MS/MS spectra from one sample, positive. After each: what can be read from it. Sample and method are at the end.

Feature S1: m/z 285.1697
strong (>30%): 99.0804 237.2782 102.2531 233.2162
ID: Tentative composition C15H25O5+. This scan alone may not settle the call. Some main peaks are unassigned, so the spectrum may be mixed. The spectrum may be mixed. Eluted at 0.9 min. CE 30.

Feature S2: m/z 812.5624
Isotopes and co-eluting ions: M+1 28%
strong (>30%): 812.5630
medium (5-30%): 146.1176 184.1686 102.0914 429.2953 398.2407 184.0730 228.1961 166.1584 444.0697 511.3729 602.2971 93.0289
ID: Fragments with one fitting formula: 166.1584 C11H20N+, 146.1176 C7H16NO2+, 102.0914 C5H12NO+. Eluted at 0.9 min. CE 30.

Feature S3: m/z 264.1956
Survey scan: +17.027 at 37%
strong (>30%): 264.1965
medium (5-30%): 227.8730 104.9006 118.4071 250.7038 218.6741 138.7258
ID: Tentative composition C16H26NO2+. This scan alone may not settle the call. Some main peaks are unassigned, so the spectrum may be mixed. Eluted at 0.9 min. CE 30.

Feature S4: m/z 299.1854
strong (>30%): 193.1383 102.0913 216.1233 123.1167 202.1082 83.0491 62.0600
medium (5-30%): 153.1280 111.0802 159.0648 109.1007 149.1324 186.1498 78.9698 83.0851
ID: Ion formula C16H27O5+; adduct and structure open. This ion alone may not settle the call. Some main peaks are unassigned, so the spectrum may be mixed. The spectrum may be mixed. Eluted at 0.9 min. CE 30.

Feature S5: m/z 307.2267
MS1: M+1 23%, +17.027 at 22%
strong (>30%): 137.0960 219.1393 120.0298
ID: Tentative composition C19H31O3+. Eluted at 0.9 min. CE 30.

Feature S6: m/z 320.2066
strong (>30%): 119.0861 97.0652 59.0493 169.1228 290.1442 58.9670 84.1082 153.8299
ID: Ion formula C15H30NO6+; adduct and structure open. This scan alone may not settle the call. The spectrum may be mixed. Eluted at 0.9 min. CE 30.

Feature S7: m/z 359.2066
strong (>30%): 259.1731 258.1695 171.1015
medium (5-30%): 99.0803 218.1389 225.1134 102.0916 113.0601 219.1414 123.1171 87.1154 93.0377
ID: Tentative composition C18H31O7+. This ion alone may not settle the call. The spectrum may be mixed. Eluted at 0.9 min. CE 30.

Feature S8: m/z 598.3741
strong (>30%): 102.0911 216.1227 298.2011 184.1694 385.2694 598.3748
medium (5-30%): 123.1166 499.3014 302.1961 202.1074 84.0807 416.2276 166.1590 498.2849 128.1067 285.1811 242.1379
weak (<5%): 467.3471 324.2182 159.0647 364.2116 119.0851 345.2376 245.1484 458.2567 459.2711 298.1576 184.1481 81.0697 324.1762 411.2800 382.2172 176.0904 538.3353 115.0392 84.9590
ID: Fragments with one fitting formula: 166.1590 C11H20N+, 128.1067 C7H14NO+, 123.1166 C9H15+, 102.0911 C5H12NO+, 84.0807 C5H10N+. Eluted at 1.0 min. CE 30.

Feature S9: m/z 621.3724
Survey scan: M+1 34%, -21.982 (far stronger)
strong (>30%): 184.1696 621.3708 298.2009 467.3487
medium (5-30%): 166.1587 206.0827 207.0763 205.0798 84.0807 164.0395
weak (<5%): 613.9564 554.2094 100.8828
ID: Fragments with one fitting formula: 166.1587 C11H20N+, 84.0807 C5H10N+. Eluted at 1.0 min. CE 30.

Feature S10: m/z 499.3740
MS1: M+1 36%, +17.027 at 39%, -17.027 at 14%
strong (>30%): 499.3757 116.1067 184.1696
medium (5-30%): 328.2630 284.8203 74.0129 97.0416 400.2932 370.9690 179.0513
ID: Ion C27H51N2O6+, likely [M+H]+ of C27H50N2O6; structure open. This scan alone may not settle the call. Eluted at 1.0 min. CE 30.

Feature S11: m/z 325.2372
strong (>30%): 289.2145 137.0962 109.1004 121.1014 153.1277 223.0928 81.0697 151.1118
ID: Losses from the precursor: 2 H2O to 289.2145. Tentative composition C19H33O4+. The spectrum may be mixed. Eluted at 1.0 min. CE 30.

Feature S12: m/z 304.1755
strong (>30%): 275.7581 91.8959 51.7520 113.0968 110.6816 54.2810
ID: Tentative composition C14H26NO6+. This scan alone may not settle the call. Some main peaks are unassigned, so the spectrum may be mixed. The spectrum may be mixed. Eluted at 1.0 min. CE 30.

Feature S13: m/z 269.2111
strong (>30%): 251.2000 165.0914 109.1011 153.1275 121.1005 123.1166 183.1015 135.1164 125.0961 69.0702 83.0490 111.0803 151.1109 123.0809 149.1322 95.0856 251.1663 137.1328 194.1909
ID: Losses from the precursor: H2O to 251.2000. Assigned ions: 251.2000 C16H27O2+, 109.1011 C8H13+. Ion C16H29O3+, likely [M+H]+ of C16H28O3; structure open. The spectrum may be mixed. Eluted at 1.0 min. CE 30.

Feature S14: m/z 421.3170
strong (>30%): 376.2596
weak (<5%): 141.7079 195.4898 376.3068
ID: Losses from the precursor: C2H7N to 376.2596. Tentative composition C23H41N4O3+. This scan alone may not settle the call. Eluted at 1.0 min. CE 30.

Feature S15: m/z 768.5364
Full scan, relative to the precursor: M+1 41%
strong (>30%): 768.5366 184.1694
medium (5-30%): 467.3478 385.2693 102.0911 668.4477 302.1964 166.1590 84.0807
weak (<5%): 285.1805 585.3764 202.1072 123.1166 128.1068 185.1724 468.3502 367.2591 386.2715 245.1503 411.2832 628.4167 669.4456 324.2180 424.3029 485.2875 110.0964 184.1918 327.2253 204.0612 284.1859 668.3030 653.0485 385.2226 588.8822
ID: Fragments with one fitting formula: 166.1590 C11H20N+, 102.0911 C5H12NO+, 84.0807 C5H10N+. Eluted at 1.0 min. CE 30.

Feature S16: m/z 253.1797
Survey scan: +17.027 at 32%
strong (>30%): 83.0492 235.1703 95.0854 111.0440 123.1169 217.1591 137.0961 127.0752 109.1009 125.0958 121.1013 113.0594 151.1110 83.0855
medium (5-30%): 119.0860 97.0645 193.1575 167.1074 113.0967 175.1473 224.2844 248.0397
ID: Losses from the precursor: 2 H2O to 217.1591, C2H4O2 to 193.1575. Fragments with one fitting formula: 137.0961 C9H13O+, 127.0752 C7H11O2+, 125.0958 C8H13O+, 123.1169 C9H15+, 111.0440 C6H7O2+, 109.1009 C8H13+, 95.0854 C7H11+, 83.0492 C5H7O+. Eluted at 1.0 min. CE 30.

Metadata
Organism or sample type: Caenorhabditis elegans
Instrument: Thermo Orbitrap ID-X Tribrid
Material: whole worms (day 1 adults)
Genotype: wild type
Medium: NGM plates with OP50, 51 mM NaCl
Method: positive mode lipidomics, C18
Time: day 1 adult
Sample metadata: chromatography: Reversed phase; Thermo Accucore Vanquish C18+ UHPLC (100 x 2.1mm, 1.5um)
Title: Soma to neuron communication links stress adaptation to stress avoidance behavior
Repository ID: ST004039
